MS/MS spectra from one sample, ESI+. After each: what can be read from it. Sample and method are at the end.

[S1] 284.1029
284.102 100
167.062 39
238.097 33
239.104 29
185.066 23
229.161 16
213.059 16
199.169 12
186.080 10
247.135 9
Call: Ion formula probably C15H14N3O3+. This scan alone may not settle the call. Confidence 0.70. Retention time: 4.3 min.
Peaks:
- m/z 284.102 C15H14N3O3+ precursor
- m/z 238.097 C14H12N3O+ (CH2O2 lost)
- m/z 167.062 C11H7N2+
Structure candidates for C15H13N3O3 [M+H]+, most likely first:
- 2-(9H-pyrido[3,4-b]indole-3-carbonylamino)propanoic acid, CC(NC(=O)c1cc2c(cn1)[nH]c1ccccc12)C(=O)O (0.25)
- something else (0.75)

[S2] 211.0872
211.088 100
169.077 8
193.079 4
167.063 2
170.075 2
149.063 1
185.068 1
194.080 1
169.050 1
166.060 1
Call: Ion formula C13H11N2O+; adduct and structure open. This scan alone may not settle the call. Retention time: 4.3 min.

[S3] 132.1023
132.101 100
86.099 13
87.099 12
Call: Ion formula C6H14NO2+; adduct and structure open. This scan alone may not settle the call. Retention time: 4.3 min.

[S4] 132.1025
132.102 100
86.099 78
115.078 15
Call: Ion formula C6H14NO2+; adduct and structure open. This scan alone may not settle the call. Retention time: 4.3 min.

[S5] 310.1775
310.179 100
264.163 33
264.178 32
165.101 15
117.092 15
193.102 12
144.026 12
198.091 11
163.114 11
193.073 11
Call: Ion formula probably C15H24N3O4+. This spectrum alone may not be enough to confirm it. Retention time: 4.4 min.

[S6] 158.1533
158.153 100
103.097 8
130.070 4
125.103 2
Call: Ion formula probably C9H20NO+. Retention time: 4.4 min.

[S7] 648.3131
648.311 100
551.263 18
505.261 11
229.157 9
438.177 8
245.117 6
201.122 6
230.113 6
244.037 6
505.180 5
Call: C31H43N7NaO7+; most likely C31H43N7O7 as [M+Na]+. No structure assigned. Another ion of the same compound would help confirm this. Confidence 0.73. Retention time: 4.4 min.

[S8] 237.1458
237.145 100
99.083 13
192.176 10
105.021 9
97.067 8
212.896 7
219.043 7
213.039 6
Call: Ion formula probably C12H22NaO3+. Another ion of the same compound would help confirm this. Retention time: 4.4 min.

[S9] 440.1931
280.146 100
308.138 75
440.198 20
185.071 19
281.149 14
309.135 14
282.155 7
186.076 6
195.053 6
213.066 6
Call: C22H26N5O5+; most likely C22H25N5O5 as [M+H]+. No structure assigned. This scan alone may not settle the call. Confidence 0.73. Retention time: 4.4 min.
Peaks:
- m/z 309.135 C17H17N4O2+
- m/z 282.155 C12H20N5O3+
- m/z 280.146 C17H18N3O+
- m/z 213.066 C12H9N2O2+
- m/z 185.071 C11H9N2O+
Structure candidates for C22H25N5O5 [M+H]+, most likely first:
- CC(C)CC(NC(=O)c1cc2c(cn1)[nH]c1ccccc12)C(=O)NC(CC(N)=O)C(=O)O (in silico) (0.13)
- something else (0.87)

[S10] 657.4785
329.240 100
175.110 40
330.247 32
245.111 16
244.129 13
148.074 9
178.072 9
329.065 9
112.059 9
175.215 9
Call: Ion formula probably C34H65N4O8+. Another ion of the same compound would help confirm this. Confidence 0.65. Retention time: 4.5 min.
Peaks:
- m/z 329.240 C17H33N2O4+
- m/z 244.129 C10H18N3O4+
- m/z 178.072 C6H12NO5+
- m/z 148.074 C9H10NO+

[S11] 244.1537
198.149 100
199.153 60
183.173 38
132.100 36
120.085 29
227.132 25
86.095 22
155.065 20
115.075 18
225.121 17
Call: Ion formula probably C12H22NO4+. Some main peaks are unassigned, so the spectrum may be mixed. Retention time: 4.5 min.

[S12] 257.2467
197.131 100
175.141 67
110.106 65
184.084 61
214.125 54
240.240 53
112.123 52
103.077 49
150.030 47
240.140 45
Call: Fragments with one fitting formula: 103.077 C5H11O2+. Retention time: 4.5 min.

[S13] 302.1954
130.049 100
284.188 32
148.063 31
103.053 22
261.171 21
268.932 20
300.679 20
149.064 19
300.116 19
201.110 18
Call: Ion formula probably C15H28NO5+. Confidence 0.65. Retention time: 4.6 min.
Peaks:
- m/z 284.188 C15H26NO4+ (H2O lost)
- m/z 261.171 C13H25O5+ (C2H3N lost)
- m/z 201.110 C10H17O4+
- m/z 130.049 C5H8NO3+
- m/z 103.053 C8H7+
Structure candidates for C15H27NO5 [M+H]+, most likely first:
- Glu-C10:0, CCCCCCCCCC(=O)NC(CCC(=O)O)C(=O)O (0.20)
- 4-amino-5-decanoyloxy-5-oxopentanoic acid, CCCCCCCCCC(=O)OC(=O)C(N)CCC(=O)O (0.05)
- something else (0.75)

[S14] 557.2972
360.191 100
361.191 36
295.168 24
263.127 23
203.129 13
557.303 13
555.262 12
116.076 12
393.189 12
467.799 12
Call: C29H41N4O7+; most likely C29H40N4O7 as [M+H]+. No structure assigned. This scan alone may not settle the call. Confidence 0.73. Retention time: 4.6 min.
Peaks:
- m/z 360.191 C19H26N3O4+

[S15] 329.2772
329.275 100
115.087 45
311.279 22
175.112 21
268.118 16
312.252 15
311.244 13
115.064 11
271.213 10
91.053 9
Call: Losses from the precursor: NH3 to 312.252. Fragments with one fitting formula: 115.087 C5H11N2O+. Retention time: 4.6 min.

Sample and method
Organism: Staphylococcus epidermidis
MS platform: maXis
Material: bacterial culture supernatant extract
Extract: methanol
Setting: healthy human skin isolate
Medium: Tryptic Soy Broth
Study: Staphylococcus healthy skin isolates
